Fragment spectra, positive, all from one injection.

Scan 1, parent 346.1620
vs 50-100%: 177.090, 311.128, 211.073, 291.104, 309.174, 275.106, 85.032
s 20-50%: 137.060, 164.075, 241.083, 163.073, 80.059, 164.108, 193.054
Tentative composition C19H24NO5+. A better scan would help confirm this. Some main peaks are unassigned, so the spectrum may be mixed. RT 189 s.

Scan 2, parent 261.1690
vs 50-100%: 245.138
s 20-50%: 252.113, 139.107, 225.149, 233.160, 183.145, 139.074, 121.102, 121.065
Losses from the precursor: 2 H2O to 225.149. Small ions: 121.102 C9H13+. RT 198 s.

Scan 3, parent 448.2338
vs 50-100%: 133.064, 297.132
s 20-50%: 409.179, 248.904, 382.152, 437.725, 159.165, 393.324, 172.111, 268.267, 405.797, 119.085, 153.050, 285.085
Tentative composition C24H34NO7+. This ion alone may not settle the call. Some main peaks are unassigned, so the spectrum may be mixed. RT 320 s.

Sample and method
Sample origin: Homo sapiens
Acquired on: maXis
Clinical group: healthy
Material: skin swab, Foot
Method: C18 positive ESI, maXis Q-TOF
Treatment: common beauty products applied
Time: week 5.5
Project: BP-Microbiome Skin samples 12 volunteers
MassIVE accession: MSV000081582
